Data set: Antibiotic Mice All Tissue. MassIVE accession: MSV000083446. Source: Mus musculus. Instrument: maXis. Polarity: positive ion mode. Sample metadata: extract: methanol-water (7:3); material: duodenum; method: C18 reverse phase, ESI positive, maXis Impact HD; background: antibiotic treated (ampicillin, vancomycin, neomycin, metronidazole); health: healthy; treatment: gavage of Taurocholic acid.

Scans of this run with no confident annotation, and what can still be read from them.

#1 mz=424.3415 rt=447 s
85.029 100 C4H5O2+
93.070 8 C7H9+
105.067 5
109.105 10
111.115 4
133.099 10
144.102 39 C7H14NO2+
161.130 5
175.147 4 C13H19+
424.339 24 C25H46NO4+ precursor
Interpretation: The ion is C25H46NO4+. This scan alone may not settle the call.

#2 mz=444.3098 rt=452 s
119.047 9
136.076 100 C8H10NO+
137.075 5
147.042 5
165.053 22
166.064 9
182.079 14
184.069 5
197.092 5
209.020 5
216.971 5
217.086 4 C13H13O3+
313.269 9
Interpretation: Ion C27H42NO4+, likely [M+H]+ of C27H41NO4; structure open. This scan alone may not settle the call.

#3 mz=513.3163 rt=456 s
95.084 8
97.063 5
98.982 17
109.105 6
125.002 7
151.132 5
155.010 21 C3H8O5P+
173.025 6
184.074 10
189.119 6
213.236 7
229.049 5
267.267 12 C18H35O+
285.276 5
311.186 9
312.180 6
341.304 100 C21H41O3+ (C3H9O6P lost)
342.309 37
Interpretation: Probably LPG 18:0, C24H49O9P, as [M+H]+. This scan alone may not settle the call.

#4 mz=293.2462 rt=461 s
77.040 9
79.031 7
79.054 14 C6H7+
81.070 39 C6H9+
82.074 10
91.055 72 C7H7+
93.071 27
95.086 100 C7H11+ (C12H22O2 lost)
96.089 15
105.069 26 C8H9+ (C11H24O2 lost)
106.073 6
107.085 44 C8H11+ (C11H22O2 lost)
109.100 33 C8H13+ (C11H20O2 lost)
117.070 26 C9H9+ (C10H24O2 lost)
121.100 15 C9H13+ (C10H20O2 lost)
123.115 9
128.060 11
129.070 5 C10H9+ (C9H24O2 lost)
130.071 7
131.085 41 C10H11+ (C9H22O2 lost)
133.100 7
135.113 17
141.070 6
145.103 11
149.135 9
159.116 8 C12H15+ (C7H18O2 lost)
173.132 8
175.131 6
Interpretation: Ion C19H33O2+, likely [M+H]+ of C19H32O2; structure open.

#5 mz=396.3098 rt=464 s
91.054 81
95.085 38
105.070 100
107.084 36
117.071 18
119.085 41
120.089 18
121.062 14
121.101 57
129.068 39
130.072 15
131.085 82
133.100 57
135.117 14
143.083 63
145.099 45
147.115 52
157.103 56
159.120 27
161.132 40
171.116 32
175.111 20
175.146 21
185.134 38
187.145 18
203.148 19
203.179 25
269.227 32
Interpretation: A weak lead: MG 20:4, C23H38O4, [M+NH4]+.

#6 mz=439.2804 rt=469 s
80.055 6
85.104 9
86.062 6
98.985 47 H4O4P+
105.033 8 C7H5O+
109.104 11
127.014 24 C2H8O4P+
137.010 7
149.141 6
155.010 100 C3H8O5P+
157.007 5
162.138 7
177.001 7
183.021 11
183.042 34 C5H12O5P+
201.061 6
201.185 6 C12H25O2+
313.274 26 C19H37O3+ (C2H7O4P lost)
319.189 10
338.201 5
Interpretation: [M+H]+ of C21H43O7P; a weak lead is CCCCCCCCCCCCCCCC(=O)OCC(O)COP(=O)(O)OCC or something close to it. Class: Glycerophospholipids.
Ranked candidates for C21H43O7P [M+H]+: CCCCCCCCCCCCCCCC(=O)OCC(O)COP(=O)(O)OCC: 0.68; other: 0.32

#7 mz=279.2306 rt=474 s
77.040 13
79.055 23 C6H7+
81.070 27 C6H9+ (C12H22O2 lost)
82.066 7
85.068 5
91.052 14
93.068 15
95.084 100 C7H11+ (C11H20O2 lost)
105.070 35 C8H9+ (C10H22O2 lost)
106.072 5
107.035 5
107.087 15
109.068 5
109.107 20
110.102 6
117.069 8 C9H9+ (C9H22O2 lost)
121.104 12
123.114 8
131.054 5
131.085 25 C10H11+ (C8H20O2 lost)
133.105 5
135.119 7
145.103 14
147.111 10
161.095 4
173.132 7
187.151 8
243.208 5
Interpretation: The ion is C18H31O2+. This scan alone may not settle the call.

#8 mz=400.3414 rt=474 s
85.027 100 C4H5O2+
86.033 4
109.101 10 C8H13+
129.075 5
144.099 25
239.235 4
341.262 8
400.345 28 C23H46NO4+ precursor
Interpretation: The ion is C23H46NO4+. This scan alone may not settle the call.

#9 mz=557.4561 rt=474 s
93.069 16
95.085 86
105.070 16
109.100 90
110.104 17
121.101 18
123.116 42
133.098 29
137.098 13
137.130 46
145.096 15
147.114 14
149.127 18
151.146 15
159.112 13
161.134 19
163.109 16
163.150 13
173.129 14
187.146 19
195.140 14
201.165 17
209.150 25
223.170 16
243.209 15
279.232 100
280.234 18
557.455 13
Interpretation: The ion is C36H61O4+. This scan alone may not settle the call. Some main peaks are unassigned, so the spectrum may be mixed.

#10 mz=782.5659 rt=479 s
184.072 41
401.266 5
403.280 100 C23H40NaO4+
404.282 26
Interpretation: Probably PC 34:1, C42H82NO8P, as [M+Na]+. Another ion of the same compound would help confirm this.

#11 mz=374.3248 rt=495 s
79.056 10
81.070 20 C6H9+
91.054 18 C7H7+
93.071 28
94.075 9
95.087 39
97.064 20 C6H9O+
97.101 15 C7H13+
107.087 55
109.101 48 C8H13+
111.084 9
111.117 15 C8H15+
121.102 58 C9H13+
122.100 7
123.114 10
125.096 11 C8H13O+
135.116 100 C10H15+
136.117 18
149.134 20
150.138 7
153.127 7 C10H17O+
167.141 7
177.161 7
247.241 23 C18H31+ (C3H13NO4 lost)
265.249 32
339.219 7
339.289 19 C21H39O3+ (H2O + NH3 lost)
340.280 9
Interpretation: Probably MG 18:1, C21H40O4, as [M+NH4]+.

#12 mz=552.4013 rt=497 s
104.105 19
124.998 15
184.074 100 C12H10NO+
185.073 9
186.061 5
369.332 5
509.286 9
534.377 8
552.403 15 C28H59NO7P+ precursor
Interpretation: Ion C28H59NO7P+, likely [M+H]+ of C28H58NO7P; structure open. This scan alone may not settle the call.

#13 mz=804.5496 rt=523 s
86.096 7 C5H12N+
146.981 21
184.073 100 C5H15NO4P+
185.074 7
283.995 12 C10H7NO7P+
619.481 5
620.475 6
621.482 9 C34H70O7P+ (C12H9NO lost)
625.511 6
745.482 7
746.465 4
749.514 12 C46H72NO5P+•
802.541 6
Interpretation: Probably PC 38:7, C46H78NO8P, as [M+H]+.

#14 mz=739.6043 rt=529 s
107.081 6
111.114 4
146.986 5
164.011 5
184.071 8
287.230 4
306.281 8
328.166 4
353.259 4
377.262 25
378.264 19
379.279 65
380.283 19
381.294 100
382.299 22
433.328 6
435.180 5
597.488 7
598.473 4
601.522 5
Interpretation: Best ion formula, uncertain: C42H84NaO8+. This scan alone may not settle the call. Some main peaks are unassigned, so the spectrum may be mixed.

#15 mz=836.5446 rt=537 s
110.021 6
117.064 6
129.055 9 C6H9O3+
184.073 100 C5H15NO4P+
185.887 8
208.000 21 C5H7NO6P+
324.815 6
335.264 5
337.277 15 C24H35N+•
385.235 9
386.280 9 C21H41NO3P+
475.277 6
476.286 5
649.328 7
652.531 6
Interpretation: Probably PS 40:6, C46H78NO10P, as [M+H]+. This scan alone may not settle the call.

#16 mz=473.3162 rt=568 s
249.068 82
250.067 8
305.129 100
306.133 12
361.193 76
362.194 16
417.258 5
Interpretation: Ion C29H46O3P+, likely [M+H]+ of C29H45O3P; structure open.

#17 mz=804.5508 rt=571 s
146.960 17
146.982 25
184.073 100 C5H15NO4P+
190.170 7
281.985 6
283.998 20
310.026 7 C16H9NO4P+
337.279 8
414.328 5
467.368 6
603.544 6
621.486 16
625.468 6
745.483 9
746.471 6 C42H69NO8P+ (C4H10 lost)
804.550 12 C46H79NO8P+ precursor
Interpretation: Ion C46H79NO8P+, likely [M+H]+ of C46H78NO8P; structure open. Class: Glycerophospholipids.

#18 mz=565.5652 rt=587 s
95.088 5
100.087 4
173.133 7 C13H17+
185.124 6
191.143 4 C13H19O+
199.149 5
222.943 7
236.924 7
238.073 5
253.276 5
264.271 29
265.271 19
281.289 10
282.277 100 C18H36NO+
283.277 14
299.306 9 C18H39N2O+
300.306 14
309.323 8
310.310 78 C20H40NO+
311.308 26
327.336 9 C20H43N2O+
334.187 4
363.163 5
Interpretation: [M+H]+ of C36H72N2O2; a weak lead is N-[2-(hexadecanoylamino)ethyl]octadecanamide, CCCCCCCCCCCCCCCCCC(=O)NCCNC(=O)CCCCCCCCCCCCCCC or something close to it. This scan alone may not settle the call.
Ranked candidates for C36H72N2O2 [M+H]+: N-[2-(hexadecanoylamino)ethyl]octadecanamide, CCCCCCCCCCCCCCCCCC(=O)NCCNC(=O)CCCCCCCCCCCCCCC: 0.61; other: 0.39

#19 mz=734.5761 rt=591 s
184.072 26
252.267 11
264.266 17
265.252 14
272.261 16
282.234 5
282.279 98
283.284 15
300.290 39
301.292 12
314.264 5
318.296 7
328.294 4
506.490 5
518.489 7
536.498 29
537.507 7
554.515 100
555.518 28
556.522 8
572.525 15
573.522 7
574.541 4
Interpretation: The ion is C40H80NO10+.
